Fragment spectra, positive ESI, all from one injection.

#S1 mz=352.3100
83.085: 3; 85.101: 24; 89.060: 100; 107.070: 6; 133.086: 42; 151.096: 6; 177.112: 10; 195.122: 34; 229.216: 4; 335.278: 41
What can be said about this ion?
Low-mass fragments fit 151.096 C6H15O4+, 107.070 C4H11O3+, 89.060 C4H9O2+, 85.101 C6H13+. Formula: undetermined. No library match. Observed at 10.3 min.

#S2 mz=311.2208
81.070: 15 (C6H9+); 83.085: 17 (C6H11+); 95.085: 14 (C7H11+); 97.101: 12 (C7H13+); 107.085: 9 (C8H11+); 121.065: 7 (C8H9O+ loss of C10H22O3); 121.101: 9; 123.117: 23 (C9H15+ loss of C9H16O4); 125.096: 29 (C8H13O+ loss of C10H18O3); 131.085: 20 (C10H11+ loss of C8H20O4); 141.127: 78 (C9H17O+ loss of C9H14O3); 159.080: 100 (C11H11O+ loss of C7H20O3); 243.116: 35; 261.127: 25
What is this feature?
Ion formula probably C18H31O4+. Confidence 0.75. Observed at 10.2 min.

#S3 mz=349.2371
81.070: 27 (C6H9+); 85.065: 18 (C5H9O+); 93.070: 20 (C7H9+); 95.085: 34 (C7H11+); 107.085: 21 (C8H11+); 109.101: 23 (C8H13+); 119.085: 24 (C9H11+); 121.101: 20; 133.101: 24; 135.080: 20 (C9H11O+); 147.117: 20 (C11H15+); 317.211: 27 (C20H29O3+ loss of CH4O); 331.226: 30 (C21H31O3+ loss of H2O); 349.236: 100 (C21H33O4+ (precursor))
Best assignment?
Ion formula C21H33O4+; adduct and structure open. A better scan would help confirm this. Confidence 0.98. Observed at 10.5 min.

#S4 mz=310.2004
95.085: 22 (C7H11+); 109.101: 20 (C8H13+); 121.101: 16; 165.127: 20 (C11H17O+ loss of C6H11NO3); 173.133: 19 (C13H17+ loss of C4H11NO4); 181.049: 18 (C9H9O4+ loss of C8H19N); 209.117: 22 (C12H17O3+ loss of C5H11NO); 229.195: 34; 237.112: 100 (C13H17O4+ loss of C4H11N); 247.205: 20; 269.193: 37; 275.200: 54; 293.174: 24 (C17H25O4+ loss of NH3); 293.210: 23
Identity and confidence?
Likely formula C17H24O4 ([M+NH4]+, ion C17H28NO4+). Confidence 0.88. Observed at 10.1 min.

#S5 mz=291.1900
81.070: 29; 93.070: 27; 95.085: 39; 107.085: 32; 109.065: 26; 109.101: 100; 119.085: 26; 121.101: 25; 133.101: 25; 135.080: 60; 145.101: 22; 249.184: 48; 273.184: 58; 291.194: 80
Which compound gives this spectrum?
Low-mass fragments fit 119.085 C9H11+, 109.101 C8H13+, 107.085 C8H11+, 95.085 C7H11+, 93.070 C7H9+, 81.070 C6H9+. Formula: undetermined. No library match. Observed at 10.2 min.

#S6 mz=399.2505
81.070: 10 (C6H9+); 83.085: 30 (C6H11+); 95.085: 14 (C7H11+); 98.984: 16 (H4O4P+); 101.096: 30 (C6H13O+ (*CCOCCCC)); 107.085: 11 (C8H11+); 109.101: 14 (C8H13+); 133.101: 10; 143.010: 19 (C2H8O5P+); 199.072: 100 (C6H16O5P+); 299.161: 42 (C12H28O6P+ (*OP(=O)(OCCOCCCC)OCCOCCCC)); 381.239: 9 (C18H38O6P+ loss of H2O); 381.321: 9; 399.250: 71 (C18H40O7P+ (precursor))
Annotation?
Likely Tri(butoxyethyl)phosphate, CCCCOCCOP(=O)(OCCOCCCC)OCCOCCCC (C18H39O7P, [M+H]+). Class: Organic phosphoric acids and derivatives. Confidence 0.83. Observed at 10.5 min.
Candidates for C18H39O7P [M+H]+, with the chance of each: Tri(butoxyethyl)phosphate, CCCCOCCOP(=O)(OCCOCCCC)OCCOCCCC, p=83%; something else, p=17%

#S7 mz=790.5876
87.044: 2; 99.080: 11 (C6H11O+); 101.096: 7 (C6H13O+); 115.075: 26 (C6H11O2+); 117.091: 100 (C6H13O2+); 157.122: 3; 175.133: 41 (C9H19O3+); 184.073: 13 (C9H12O4+•); 233.174: 13 (C12H25O4+); 413.677: 2; 447.344: 6
What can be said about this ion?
Likely CC(O)COC(C)COC(C)COC(C)COC(C)COC(C)COC(C)COC(C)COC(C)COC(C)COC(C)COC(C)COC(C)CO (C39H80O14, [M+NH4]+). Class: Organooxygen compounds. Confidence 0.76. Observed at 10.1 min.
Candidates for C39H80O14 [M+NH4]+, with the chance of each: CC(O)COC(C)COC(C)COC(C)COC(C)COC(C)COC(C)COC(C)COC(C)COC(C)COC(C)COC(C)COC(C)CO, p=76%; something else, p=24%

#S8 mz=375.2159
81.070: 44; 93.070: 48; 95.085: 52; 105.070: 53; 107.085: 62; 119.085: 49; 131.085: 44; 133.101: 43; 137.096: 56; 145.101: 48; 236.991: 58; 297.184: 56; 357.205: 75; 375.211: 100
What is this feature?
Mass differences fit H2O to 357.205. Low-mass fragments fit 137.096 C9H13O+, 131.085 C10H11+, 119.085 C9H11+, 107.085 C8H11+, 105.070 C8H9+, 95.085 C7H11+, 93.070 C7H9+, 81.070 C6H9+. Formula: undetermined. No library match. Observed at 10.3 min.

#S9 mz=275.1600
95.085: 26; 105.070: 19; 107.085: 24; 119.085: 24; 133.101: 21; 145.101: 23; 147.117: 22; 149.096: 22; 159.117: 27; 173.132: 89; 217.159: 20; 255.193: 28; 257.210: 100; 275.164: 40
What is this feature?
Low-mass fragments fit 149.096 C10H13O+, 147.117 C11H15+, 119.085 C9H11+, 107.085 C8H11+, 105.070 C8H9+, 95.085 C7H11+. Formula: undetermined. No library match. Observed at 10.4 min.

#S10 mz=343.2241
81.070: 12 (C6H9+); 93.070: 6 (C7H9+); 95.085: 12 (C7H11+); 105.070: 10 (C8H9+); 107.085: 8 (C8H11+); 109.101: 13 (C8H13+); 119.085: 6 (C9H11+); 121.101: 9; 133.101: 6; 145.101: 6; 284.293: 6; 325.178: 9; 325.216: 14; 343.225: 100 (C20H32NaO3+ (precursor))
What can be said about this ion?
Ion formula C20H32NaO3+; adduct and structure open. Another ion of the same compound would help confirm this. Confidence 0.98. Observed at 10.1 min.

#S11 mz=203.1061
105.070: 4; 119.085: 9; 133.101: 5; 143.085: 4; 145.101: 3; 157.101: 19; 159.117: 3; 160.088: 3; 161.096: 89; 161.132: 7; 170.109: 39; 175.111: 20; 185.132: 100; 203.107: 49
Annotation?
Ion formula C13H15O2+; adduct and structure open. Observed at 10.3 min.

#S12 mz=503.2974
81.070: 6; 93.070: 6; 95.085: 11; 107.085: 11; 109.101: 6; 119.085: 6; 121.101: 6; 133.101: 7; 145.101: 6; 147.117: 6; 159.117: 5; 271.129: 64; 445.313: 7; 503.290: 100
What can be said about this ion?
Low-mass fragments fit 147.117 C11H15+, 119.085 C9H11+, 109.101 C8H13+, 107.085 C8H11+, 95.085 C7H11+, 93.070 C7H9+, 81.070 C6H9+. Tentative formulas, best first: C27H44NaO7+ (92% of fragment height); C24H48KO8+ (92% of fragment height). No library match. Observed at 10.3 min.

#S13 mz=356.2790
81.070: 16 (C6H9+); 89.060: 12; 95.085: 19 (C7H11+); 107.086: 12 (C8H11+); 109.101: 19 (C8H13+); 119.085: 11 (C9H11+); 121.065: 23 (C8H9O+); 135.117: 11 (C10H15+); 165.091: 20 (C10H13O2+ loss of C10H25NO2); 227.127: 36 (C12H19O4+ loss of C8H19N); 303.230: 11; 315.155: 16; 315.192: 13; 320.255: 100
Which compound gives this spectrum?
Ion formula C20H38NO4+; adduct and structure open. A better scan would help confirm this. Confidence 0.90. Observed at 10.4 min.

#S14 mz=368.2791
81.070: 14 (C6H9+); 85.065: 13 (C5H9O+); 90.976: 23; 95.085: 18 (C7H11+); 109.101: 15 (C8H13+); 123.116: 18 (C9H15+); 133.101: 16; 149.133: 13 (C11H17+); 161.132: 14 (C12H17+); 173.132: 17 (C13H17+ loss of C8H21NO4); 300.164: 100; 315.231: 20 (C21H31O2+ loss of 2 H2O + NH3); 327.192: 21; 333.241: 29 (C21H33O3+ loss of H2O + NH3)
Which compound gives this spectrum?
Likely formula C21H34O4 ([M+NH4]+, ion C21H38NO4+). Confidence 1.00. Observed at 10.3 min.
Candidates for C21H34O4 [M+NH4]+, with the chance of each: Pregnanetriolone, CC(O)C1(O)CCC2C3CCC4CC(O)CCC4(C)C3C(=O)CC21C, p=16%; COC12CCC3C(CCC4C(C)(C(=O)O)CCCC34C)(CC1(C)O)C2, p=3%; something else, p=81%

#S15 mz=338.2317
81.070: 20 (C6H9+); 93.069: 9 (C7H9+); 95.085: 13 (C7H11+); 107.085: 12 (C8H11+); 109.101: 21 (C8H13+); 119.085: 15 (C9H11+); 123.117: 10 (C9H15+); 133.101: 9; 135.117: 8 (C10H15+); 147.117: 11 (C11H15+ loss of C8H17NO4); 149.132: 9 (C11H17+ loss of C8H15NO4); 293.174: 100 (C17H25O4+ loss of C2H7N); 303.230: 28; 321.241: 13
What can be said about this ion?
Ion formula probably C19H32NO4+. A better scan would help confirm this. Confidence 0.85. Observed at 10.4 min.

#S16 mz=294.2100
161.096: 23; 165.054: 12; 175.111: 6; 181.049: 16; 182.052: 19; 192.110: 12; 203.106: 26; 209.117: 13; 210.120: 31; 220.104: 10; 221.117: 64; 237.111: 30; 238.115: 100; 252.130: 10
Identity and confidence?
Formula: undetermined. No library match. Observed at 10.4 min.

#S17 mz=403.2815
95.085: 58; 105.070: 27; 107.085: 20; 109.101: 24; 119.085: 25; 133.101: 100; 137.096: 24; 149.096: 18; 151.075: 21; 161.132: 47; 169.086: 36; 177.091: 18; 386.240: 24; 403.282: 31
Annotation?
Low-mass fragments fit 161.132 C12H17+, 149.096 C10H13O+, 137.096 C9H13O+, 119.085 C9H11+, 109.101 C8H13+, 107.085 C8H11+, 105.070 C8H9+, 95.085 C7H11+. Tentative formulas, best first: C23H40NaO4+ (88% of fragment height). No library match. Observed at 10.5 min.

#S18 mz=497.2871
81.070: 12 (C6H9+); 93.070: 10 (C7H9+); 95.085: 13 (C7H11+); 105.069: 11 (C8H9+); 107.085: 14 (C8H11+); 109.065: 11 (C7H9O+); 109.101: 12 (C8H13+); 119.085: 5 (C9H11+); 121.101: 6; 145.101: 5; 171.116: 10 (C13H15+); 447.345: 5; 465.262: 6 (C27H38NaO5+ loss of CH4O); 497.285: 100 (C28H42NaO6+ (precursor))
Identity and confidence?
Ion formula probably C28H42NaO6+. Confidence 0.60. Observed at 10.5 min.

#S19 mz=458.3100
81.070: 40 (C6H9+); 93.070: 37 (C7H9+); 95.085: 39 (C7H11+); 97.101: 30 (C7H13+); 107.086: 44 (C8H11+); 109.101: 42 (C8H13+); 112.112: 100; 121.101: 37; 125.096: 96 (C8H13O+); 133.101: 35; 154.122: 86 (C9H16NO+); 165.127: 33 (C11H17O+); 233.191: 42; 251.199: 69 (C16H27O2+)
Annotation?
Ion formula probably C24H44NO7+. A better scan would help confirm this. Confidence 0.90. Observed at 10.4 min.

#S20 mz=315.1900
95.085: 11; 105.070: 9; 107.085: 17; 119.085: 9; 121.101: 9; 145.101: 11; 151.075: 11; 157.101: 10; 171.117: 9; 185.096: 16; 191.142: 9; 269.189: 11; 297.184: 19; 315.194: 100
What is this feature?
Low-mass fragments fit 171.117 C13H15+, 157.101 C12H13+, 151.075 C9H11O2+, 119.085 C9H11+, 107.085 C8H11+, 105.070 C8H9+, 95.085 C7H11+. Formula: undetermined. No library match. Observed at 10.0 min.

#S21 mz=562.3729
81.070: 3; 86.096: 3; 95.085: 3; 104.107: 100 (C5H14NO+); 109.101: 3; 132.102: 18 (C6H14NO2+); 562.373: 73 (C32H52NO7+ (precursor))
What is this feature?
Ion formula probably C32H52NO7+. Class: Glycerolipids. Confidence 0.85. Observed at 10.2 min.

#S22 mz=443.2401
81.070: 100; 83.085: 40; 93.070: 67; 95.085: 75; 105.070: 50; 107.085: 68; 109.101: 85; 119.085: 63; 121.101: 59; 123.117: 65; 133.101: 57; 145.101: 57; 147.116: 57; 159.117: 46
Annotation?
Tentative formulas, best first: C19H40O9P+ (100% of fragment height); C24H36NaO6+ (100% of fragment height). Top candidate: [M+H]+ of C19H39O9P. Assuming C19H40O9P+: main product ions: 147.116 C11H15+, 123.117 C9H15+, 119.085 C9H11+, 109.101 C8H13+, 107.085 C8H11+, 105.070 C8H9+, 95.085 C7H11+, 93.070 C7H9+, 83.085 C6H11+, 81.070 C6H9+. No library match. Observed at 10.5 min.

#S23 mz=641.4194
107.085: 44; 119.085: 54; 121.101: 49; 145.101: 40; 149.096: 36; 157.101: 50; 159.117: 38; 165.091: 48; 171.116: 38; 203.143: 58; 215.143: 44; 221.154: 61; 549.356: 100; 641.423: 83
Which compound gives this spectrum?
Low-mass fragments fit 171.116 C13H15+, 157.101 C12H13+, 149.096 C10H13O+, 119.085 C9H11+, 107.085 C8H11+. Formula: undetermined. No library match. Observed at 10.4 min.

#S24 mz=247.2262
85.101: 45 (C6H13+ loss of C8H18O3); 89.060: 100; 99.117: 2; 107.070: 73 (C4H11O3+ loss of C10H20); 124.087: 16; 130.086: 3; 145.101: 3; 159.116: 3; 229.157: 2
What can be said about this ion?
[M+H]+ of C14H30O3; a weak lead is 2-(2-decoxyethoxy)ethanol, CCCCCCCCCCOCCOCCO or something close to it. Class: Organooxygen compounds. Confidence 0.61. Observed at 10.4 min.
Candidates for C14H30O3 [M+H]+, with the chance of each: 2-(2-decoxyethoxy)ethanol, CCCCCCCCCCOCCOCCO, p=61%; 2-[2-(8-methylnonoxy)ethoxy]ethanol, CC(C)CCCCCCCOCCOCCO, p=5%; something else, p=34%

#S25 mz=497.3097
81.070: 33 (C6H9+); 83.049: 59 (C5H7O+); 93.070: 54 (C7H9+); 95.085: 32 (C7H11+); 107.085: 44 (C8H11+); 109.101: 100 (C8H13+); 121.101: 27; 133.101: 25; 145.101: 33; 159.117: 38; 193.159: 31 (C13H21O+); 325.273: 24 (C20H37O3+ loss of C7H8O5); 393.227: 27 (C22H33O6+ loss of C5H12O2); 461.287: 40
Annotation?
Likely formula C27H44O8 ([M+H]+, ion C27H45O8+). Confidence 0.80. Observed at 10.3 min.

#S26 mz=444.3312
83.086: 21 (C6H11+); 89.060: 47; 101.096: 28 (C6H13O+); 121.065: 42 (C8H9O+); 133.086: 37; 143.010: 13; 165.091: 32 (C10H13O2+); 199.073: 100; 209.117: 14 (C12H17O3+); 277.215: 13; 299.161: 84; 315.179: 82 (C16H27O6+ loss of C8H19N); 399.250: 49; 427.305: 25 (C24H43O6+ loss of NH3)
Best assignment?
Ion formula C24H46NO6+; adduct and structure open. Class: Benzene and substituted derivatives. Confidence 1.00. Observed at 10.4 min.

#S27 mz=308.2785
83.085: 2; 85.101: 26 (C6H13+); 89.059: 100; 107.070: 6 (C4H11O3+); 133.086: 31; 151.096: 65 (C6H15O4+ loss of C10H23N); 229.216: 3; 291.252: 25 (C16H35O4+ loss of NH3)
What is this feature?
[M+NH4]+ of C16H34O4; a weak lead is 2-[2-(2-decoxyethoxy)ethoxy]ethanol, CCCCCCCCCCOCCOCCOCCO or something close to it. Class: Organooxygen compounds. Confidence 0.56. Observed at 10.3 min.
Candidates for C16H34O4 [M+NH4]+, with the chance of each: 2-[2-(2-decoxyethoxy)ethoxy]ethanol, CCCCCCCCCCOCCOCCOCCO, p=56%; 2-[2-[2-(8-methylnonoxy)ethoxy]ethoxy]ethanol, CC(C)CCCCCCCOCCOCCOCCO, p=11%; something else, p=33%

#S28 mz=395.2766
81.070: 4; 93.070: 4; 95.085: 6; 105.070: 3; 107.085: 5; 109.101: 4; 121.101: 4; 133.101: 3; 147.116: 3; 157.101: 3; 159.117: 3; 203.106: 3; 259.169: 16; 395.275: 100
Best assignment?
Low-mass fragments fit 157.101 C12H13+, 147.116 C11H15+, 109.101 C8H13+, 107.085 C8H11+, 105.070 C8H9+, 95.085 C7H11+, 93.070 C7H9+, 81.070 C6H9+. Formula: undetermined. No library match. Observed at 10.1 min.

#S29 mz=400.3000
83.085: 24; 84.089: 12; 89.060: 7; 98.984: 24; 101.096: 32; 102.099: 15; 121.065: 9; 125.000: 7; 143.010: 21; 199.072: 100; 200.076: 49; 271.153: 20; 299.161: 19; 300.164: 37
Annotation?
Low-mass fragments fit 121.065 C8H9O+, 101.096 C6H13O+, 89.060 C4H9O2+, 83.085 C6H11+. Formula: undetermined. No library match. Observed at 10.4 min.
